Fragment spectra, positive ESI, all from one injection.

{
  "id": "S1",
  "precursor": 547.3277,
  "data": [[243.140, 107, "C16H19O2+"], [255.149, 621, "C16H19N2O+"], [256.151, 85], [257.162, 72], [271.144, 57], [285.160, 53], [345.172, 52, "C21H21N4O+"], [362.222, 52, "C23H28N3O+"], [399.086, 55], [422.244, 999], [423.244, 447, "C29H31N2O+"], [424.252, 112], [545.319, 75], [547.327, 320, "C32H43N4O4+ (precursor)"]]
}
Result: Likely formula C32H42N4O4 ([M+H]+, ion C32H43N4O4+). Likely class: Tetrapyrroles and derivatives. Elutes at 412 s.

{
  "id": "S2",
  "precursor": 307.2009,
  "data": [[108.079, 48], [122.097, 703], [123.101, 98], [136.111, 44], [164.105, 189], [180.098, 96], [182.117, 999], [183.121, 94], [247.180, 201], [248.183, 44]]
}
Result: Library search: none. Formula candidates: C17H27N2O3+ (69% of fragment height). Top candidate: [M+H]+ of C17H26N2O3. Assuming C17H27N2O3+: main product ions: 247.180 C15H23N2O+, 182.117 C10H16NO2+, 164.105 C10H14NO+, 136.111 C9H14N+, 122.097 C8H12N+, 108.079 C7H10N+. Precursor loses C2H4O2 to 247.180. Elutes at 343 s.

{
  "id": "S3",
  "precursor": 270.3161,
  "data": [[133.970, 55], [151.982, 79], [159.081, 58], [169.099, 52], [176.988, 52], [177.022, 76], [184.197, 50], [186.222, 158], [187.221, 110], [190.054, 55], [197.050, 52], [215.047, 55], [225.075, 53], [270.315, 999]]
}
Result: Tentative composition C18H40N+. Elutes at 499 s.

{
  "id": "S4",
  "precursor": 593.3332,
  "data": [[180.101, 471, "C10H14NO2+"], [301.155, 999], [302.158, 233], [303.161, 43]]
}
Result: Ion formula C33H45N4O6+; adduct and structure open. Likely class: Tetrapyrroles and derivatives. This scan alone may not settle the call. Elutes at 579 s.

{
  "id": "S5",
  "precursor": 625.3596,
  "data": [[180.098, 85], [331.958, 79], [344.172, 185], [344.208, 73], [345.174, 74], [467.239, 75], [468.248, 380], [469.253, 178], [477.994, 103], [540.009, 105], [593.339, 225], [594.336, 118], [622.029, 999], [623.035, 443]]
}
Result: Ion formula C34H49N4O7+; adduct and structure open. This scan alone may not settle the call. Some main peaks are unassigned, so the spectrum may be mixed. Elutes at 320 s.

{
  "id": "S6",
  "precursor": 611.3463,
  "data": [[108.080, 100, "C7H10N+"], [126.093, 77, "C7H12NO+"], [150.091, 466, "C9H12NO+"], [151.098, 60], [166.087, 147, "C9H12NO2+"], [168.102, 999, "C9H14NO2+"], [169.104, 213], [233.165, 102, "C14H21N2O+"], [275.176, 486], [276.176, 175, "C20H22N+"], [293.185, 997], [294.188, 241], [295.190, 63], [611.337, 51, "C33H47N4O7+ (precursor)"]]
}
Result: Likely formula C33H46N4O7 ([M+H]+, ion C33H47N4O7+). Likely class: Tetrapyrroles and derivatives. Elutes at 388 s.

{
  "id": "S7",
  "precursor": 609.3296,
  "data": [[166.083, 82], [168.098, 135, "C4H14N3O4+"], [180.102, 109, "C10H14NO2+"], [228.178, 57], [273.154, 58, "C11H21N4O4+"], [275.175, 65], [287.140, 122], [293.188, 116], [301.153, 999], [302.160, 189, "C14H24NO6+"], [305.146, 137], [306.153, 60, "C13H24NO7+"], [312.118, 72], [392.289, 58]]
}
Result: Likely formula C33H44N4O7 ([M+H]+, ion C33H45N4O7+). Likely class: Tetrapyrroles and derivatives. This scan alone may not settle the call. Elutes at 393 s.

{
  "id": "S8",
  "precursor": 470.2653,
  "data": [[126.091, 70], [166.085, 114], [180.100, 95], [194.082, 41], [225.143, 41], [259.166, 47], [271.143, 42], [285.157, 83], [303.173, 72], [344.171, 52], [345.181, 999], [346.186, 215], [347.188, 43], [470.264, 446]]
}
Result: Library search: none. Formula candidates: C26H36N3O5+ (97% of fragment height). Elutes at 307 s.

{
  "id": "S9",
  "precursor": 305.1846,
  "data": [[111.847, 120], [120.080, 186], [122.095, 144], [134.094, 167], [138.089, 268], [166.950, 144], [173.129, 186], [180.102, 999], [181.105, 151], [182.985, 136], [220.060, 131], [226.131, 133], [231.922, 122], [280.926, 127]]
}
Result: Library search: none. Formula candidates: C17H25N2O3+ (60% of fragment height). Elutes at 441 s.

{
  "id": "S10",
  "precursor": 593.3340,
  "data": [[343.165, 506], [344.172, 999, "C22H22N3O+"], [345.176, 253], [468.249, 173], [469.255, 220, "C28H37O6+"], [470.262, 85], [593.333, 262, "C33H45N4O6+ (precursor)"]]
}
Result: Likely formula C33H44N4O6 ([M+H]+, ion C33H45N4O6+). Likely class: Tetrapyrroles and derivatives. Elutes at 321 s.
Candidates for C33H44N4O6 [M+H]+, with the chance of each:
- CCC1=C(C)C(=O)NC1CC1=NC(=Cc2[nH]c(CC3NC(=O)C(CC)C3C)c(C)c2CCC(=O)O)C(CCC(=O)O)=C1C (in silico) 0.12
- CCC=C(C)C(Cc1[nH]c(C=C2N=C(CC3NC(=O)C(C)=C3CC)C(C)=C2CCC(=O)O)c(CCC(=O)O)c1C)NC=O 0.04
- something else 0.84

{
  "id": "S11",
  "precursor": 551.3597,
  "data": [[126.091, 46, "C7H12NO+"], [300.183, 63], [301.191, 660], [302.193, 156], [426.275, 999], [427.276, 307], [428.283, 53], [551.359, 483, "C32H47N4O4+ (precursor)"]]
}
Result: Tentative composition C32H47N4O4+. Elutes at 369 s.

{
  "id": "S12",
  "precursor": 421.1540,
  "data": [[153.074, 156], [180.082, 226], [192.079, 322, "C14H10N+"], [205.071, 145], [207.090, 999, "C14H11N2+"], [235.100, 142, "C13H16ClN2+"], [295.142, 529], [310.176, 134], [313.212, 123], [333.094, 124], [340.149, 123], [345.086, 128, "C20H14ClN4+ (loss of C2H8N2O)"], [362.114, 126, "C20H17ClN5+ (loss of C2H5NO)"], [375.141, 185]]
}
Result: Tentatively Losartan Carboxaldehyde, CCCCc1nc(Cl)c(C=O)n1Cc1ccc(-c2ccccc2-c2nn[nH]n2)cc1 (C22H21ClN6O, [M+H]+). Likely class: Azoles. Elutes at 345 s.
Candidates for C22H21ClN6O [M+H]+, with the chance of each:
- Losartan Carboxaldehyde, CCCCc1nc(Cl)c(C=O)n1Cc1ccc(-c2ccccc2-c2nn[nH]n2)cc1 0.58
- something else 0.42

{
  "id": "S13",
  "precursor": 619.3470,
  "data": [[148.074, 154], [180.102, 90, "C10H14NO2+"], [202.083, 555], [203.086, 88], [315.166, 999], [316.170, 81], [327.167, 357], [393.971, 57], [455.991, 66], [475.992, 64], [477.990, 99], [540.005, 188], [558.016, 81], [619.342, 190]]
}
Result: Tentatively Stercobilinogen, CCC1C(=O)NC(Cc2[nH]c(Cc3[nH]c(CC4NC(=O)C(C)C4CC)c(C)c3CCC(=O)O)c(CCC(=O)O)c2C)C1C (C33H48N4O6, [M+Na]+). Elutes at 449 s.
Candidates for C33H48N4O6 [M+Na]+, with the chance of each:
- Stercobilinogen, CCC1C(=O)NC(Cc2[nH]c(Cc3[nH]c(CC4NC(=O)C(C)C4CC)c(C)c3CCC(=O)O)c(CCC(=O)O)c2C)C1C 0.69
- something else 0.31

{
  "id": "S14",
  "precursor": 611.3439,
  "data": [[108.083, 96], [150.090, 476, "C9H12NO+"], [166.081, 148, "C4H12N3O4+"], [168.102, 999, "C9H14NO2+"], [169.104, 128], [180.100, 169, "C10H14NO2+"], [275.174, 368], [276.175, 147], [287.126, 80], [293.183, 664], [294.185, 261], [301.155, 405], [302.159, 162], [305.150, 102]]
}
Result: Likely formula C33H46N4O7 ([M+H]+, ion C33H47N4O7+). Likely class: Tetrapyrroles and derivatives. Elutes at 389 s.

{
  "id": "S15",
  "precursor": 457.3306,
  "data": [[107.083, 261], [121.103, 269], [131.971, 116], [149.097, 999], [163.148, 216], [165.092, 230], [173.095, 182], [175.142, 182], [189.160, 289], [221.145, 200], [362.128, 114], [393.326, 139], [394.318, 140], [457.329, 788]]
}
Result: Tentative composition C29H45O4+. This scan alone may not settle the call. Some main peaks are unassigned, so the spectrum may be mixed. Elutes at 584 s.

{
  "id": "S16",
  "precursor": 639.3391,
  "data": [[126.092, 38, "C7H12NO+"], [166.085, 43, "C9H12NO2+"], [170.079, 34], [180.097, 51, "C5H14N3O4+"], [345.181, 688], [346.183, 155], [470.265, 803], [471.267, 300], [472.265, 42], [514.255, 666], [515.260, 162], [639.336, 999, "C34H47N4O8+ (precursor)"]]
}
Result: Tentative composition C34H47N4O8+. Elutes at 302 s.

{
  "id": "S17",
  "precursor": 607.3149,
  "data": [[171.133, 80], [180.101, 999, "C10H14NO2+"], [238.121, 82], [258.169, 82, "C13H24NO4+"], [301.152, 253], [302.157, 87], [303.170, 332], [304.175, 149], [361.176, 103], [426.492, 97], [464.209, 89, "C27H30NO6+"], [482.215, 108, "C27H32NO7+"], [589.313, 95], [589.348, 100]]
}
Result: Likely formula C33H42N4O7 ([M+H]+, ion C33H43N4O7+). Likely class: Tetrapyrroles and derivatives. This scan alone may not settle the call. Elutes at 349 s.

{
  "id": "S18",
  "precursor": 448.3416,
  "data": [[100.071, 121], [119.090, 127], [126.093, 87], [128.069, 106, "C6H10NO2+"], [147.119, 99], [255.213, 113, "C19H27+"], [257.221, 92], [273.219, 100, "C19H29O+"], [296.101, 98], [343.160, 92], [428.318, 111], [430.330, 999, "C27H44NO3+ (loss of H2O)"], [431.334, 400], [433.213, 119]]
}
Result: Tentative composition C27H46NO4+. Elutes at 343 s.

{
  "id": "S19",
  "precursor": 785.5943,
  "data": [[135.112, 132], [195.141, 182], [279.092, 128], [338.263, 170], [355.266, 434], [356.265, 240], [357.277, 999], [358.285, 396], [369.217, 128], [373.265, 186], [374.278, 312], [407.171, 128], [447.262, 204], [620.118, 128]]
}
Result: Ion formula C48H81O8+; adduct and structure open. This scan alone may not settle the call. Some main peaks are unassigned, so the spectrum may be mixed. Elutes at 507 s.

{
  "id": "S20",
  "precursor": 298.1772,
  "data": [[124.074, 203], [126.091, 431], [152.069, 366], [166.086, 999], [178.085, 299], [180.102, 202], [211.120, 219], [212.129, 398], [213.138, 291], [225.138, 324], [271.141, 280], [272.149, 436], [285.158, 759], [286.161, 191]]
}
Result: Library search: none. No confident formula. Elutes at 323 s.

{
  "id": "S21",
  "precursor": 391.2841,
  "data": [[91.055, 219, "C7H7+"], [109.099, 219, "C8H13+"], [133.101, 250, "C10H13+"], [135.117, 228, "C10H15+"], [145.100, 455, "C11H13+"], [149.130, 323, "C11H17+"], [201.163, 214, "C15H21+"], [213.163, 248, "C16H21+"], [215.182, 204], [227.175, 186], [298.275, 424], [309.257, 999, "C23H33+ (loss of CH6O4)"], [337.252, 212, "C24H33O+ (loss of 3 H2O)"], [355.260, 313, "C24H35O2+ (loss of 2 H2O)"]]
}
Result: Tentatively 12-Ketolithocholic acid, CC(CCC(=O)O)C1CCC2C3CCC4CC(O)CCC4(C)C3CC(=O)C12C (C24H38O4, [M+H]+). Likely class: Steroids and steroid derivatives. Elutes at 476 s.
Candidates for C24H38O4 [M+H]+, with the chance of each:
- 12-Ketolithocholic acid, CC(CCC(=O)O)C1CCC2C3CCC4CC(O)CCC4(C)C3CC(=O)C12C 0.52
- CC(CC(O)C(=O)O)C1CCC2C3CCC4CCCCC4(C)C3CC(=O)C12C 0.05
- 7beta-Hydroxy-12-oxo-5beta-cholan-24-oic Acid, CC(CCC(=O)O)C1CCC2C3C(O)CC4CCCCC4(C)C3CC(=O)C12C 0.04
- something else 0.39

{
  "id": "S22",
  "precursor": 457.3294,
  "data": [[107.085, 164, "C8H11+"], [109.100, 139, "C8H13+"], [119.084, 114, "C9H11+"], [133.098, 133], [145.097, 118], [149.097, 207, "C10H13O+"], [161.132, 136, "C12H17+"], [175.150, 170], [177.164, 160, "C13H21+"], [189.165, 310, "C14H21+"], [217.156, 144, "C15H21O+"], [245.151, 105, "C16H21O2+"], [411.328, 105, "C28H43O2+ (loss of CH2O2)"], [457.330, 999, "C29H45O4+ (precursor)"]]
}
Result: Tentatively CC12CCC(C(=O)O)CC1C1=CC(=O)C3C4(C)CCC(O)C(C)(C)C4CCC3(C)C1(C)CC2 (C29H44O4, [M+H]+). Elutes at 564 s.
Candidates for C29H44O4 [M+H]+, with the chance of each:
- CC12CCC(C(=O)O)CC1C1=CC(=O)C3C4(C)CCC(O)C(C)(C)C4CCC3(C)C1(C)CC2 0.67
- something else 0.33

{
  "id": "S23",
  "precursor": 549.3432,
  "data": [[299.175, 515, "C18H23N2O2+"], [300.183, 999], [301.186, 267], [302.192, 47], [424.259, 163], [425.266, 245, "C27H37O4+"], [426.270, 109], [549.342, 292, "C32H45N4O4+ (precursor)"]]
}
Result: Likely formula C32H44N4O4 ([M+H]+, ion C32H45N4O4+). Likely class: Tetrapyrroles and derivatives. This scan alone may not settle the call. Elutes at 361 s.

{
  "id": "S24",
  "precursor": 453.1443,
  "data": [[168.081, 123, "C12H10N+"], [169.064, 61, "C12H9O+"], [178.065, 83, "C13H8N+"], [194.072, 398], [195.090, 202], [196.076, 332, "C13H10NO+"], [205.076, 233], [206.061, 207, "C14H8NO+"], [207.066, 92], [208.065, 74], [222.078, 115], [223.087, 999], [224.088, 145], [251.092, 405]]
}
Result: [M+H]+ of C22H21ClN6O3; a weak lead is CCCCc1nc(Cl)c(C(=O)O)n1Cc1ccc(-c2ccc(O)cc2-c2nn[nH]n2)cc1 or something close to it. Likely class: Benzene and substituted derivatives. Elutes at 388 s.
Candidates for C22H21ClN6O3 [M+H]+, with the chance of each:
- CCCCc1nc(Cl)c(C(=O)O)n1Cc1ccc(-c2ccccc2-c2nn[nH]n2)c(O)c1 (in silico) 0.09
- CCCCc1nc(Cl)c(C(=O)O)n1Cc1ccc(-c2ccc(O)cc2-c2nn[nH]n2)cc1 0.08
- CCCCc1nc(Cl)c(C(=O)O)n1Cc1ccc(-c2cc(O)ccc2-c2nn[nH]n2)cc1 (in silico) 0.04
- something else 0.79

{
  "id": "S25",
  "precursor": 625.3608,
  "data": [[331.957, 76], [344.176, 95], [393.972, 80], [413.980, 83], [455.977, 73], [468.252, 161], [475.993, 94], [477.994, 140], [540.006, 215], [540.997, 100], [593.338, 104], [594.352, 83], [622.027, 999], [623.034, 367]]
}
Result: Ion formula C34H49N4O7+; adduct and structure open. This scan alone may not settle the call. Some main peaks are unassigned, so the spectrum may be mixed. Elutes at 331 s.

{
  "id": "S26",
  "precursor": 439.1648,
  "data": [[169.053, 74, "C8H10ClN2+"], [178.075, 41], [180.080, 155, "C13H10N+"], [190.065, 63, "C14H8N+"], [192.079, 145], [206.083, 104], [207.092, 999], [208.094, 155], [235.097, 121], [339.160, 55], [375.136, 48]]
}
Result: [M+H]+ of C22H23ClN6O2; a weak lead is CC(O)CCc1nc(Cl)c(CO)n1Cc1ccc(-c2ccccc2-c2nn[nH]n2)cc1 or something close to it. Elutes at 347 s.
Candidates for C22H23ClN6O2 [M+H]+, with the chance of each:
- CC(O)CCc1nc(Cl)c(CO)n1Cc1ccc(-c2ccccc2-c2nn[nH]n2)cc1 0.24
- CCCC(O)c1nc(Cl)c(CO)n1Cc1ccc(-c2ccccc2-c2nn[nH]n2)cc1 0.06
- something else 0.70

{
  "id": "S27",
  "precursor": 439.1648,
  "data": [[180.080, 102, "C13H10N+"], [190.064, 40], [192.079, 128], [206.083, 68], [207.092, 999], [208.094, 134], [235.098, 70]]
}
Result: [M+H]+ of C22H23ClN6O2; a weak lead is CC(O)CCc1nc(Cl)c(CO)n1Cc1ccc(-c2ccccc2-c2nn[nH]n2)cc1 or something close to it. Elutes at 303 s.
Candidates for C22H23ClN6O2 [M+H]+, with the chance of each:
- CC(O)CCc1nc(Cl)c(CO)n1Cc1ccc(-c2ccccc2-c2nn[nH]n2)cc1 0.28
- CCCC(O)c1nc(Cl)c(CO)n1Cc1ccc(-c2ccccc2-c2nn[nH]n2)cc1 0.06
- something else 0.66

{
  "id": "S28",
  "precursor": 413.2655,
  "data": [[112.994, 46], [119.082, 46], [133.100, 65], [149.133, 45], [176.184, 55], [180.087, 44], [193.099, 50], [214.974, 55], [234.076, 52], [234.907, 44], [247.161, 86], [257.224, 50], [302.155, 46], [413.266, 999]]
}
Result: Tentative composition C24H38NaO4+. This scan alone may not settle the call. Elutes at 454 s.

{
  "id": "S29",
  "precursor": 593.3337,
  "data": [[343.165, 534], [344.172, 999, "C22H22N3O+"], [345.176, 227], [346.178, 42], [468.247, 212], [469.254, 182, "C28H37O6+"], [470.258, 71], [593.333, 357, "C33H45N4O6+ (precursor)"]]
}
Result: Likely formula C33H44N4O6 ([M+H]+, ion C33H45N4O6+). Likely class: Tetrapyrroles and derivatives. Elutes at 320 s.
Candidates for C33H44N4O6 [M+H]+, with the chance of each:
- CCC1=C(C)C(Cc2[nH]c(C=C3N=C(CC4NC(=O)C(C)C4CC)C(C)=C3CCC(=O)O)c(CCC(=O)O)c2C)NC1=O (in silico) 0.16
- something else 0.84

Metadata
Organism: Homo sapiens
Mass spectrometer: maXis
Study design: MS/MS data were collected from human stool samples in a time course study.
Material: stool
Method: maXis instrument, MS/MS
Dataset: Human Stool Study from Human Stool
Repository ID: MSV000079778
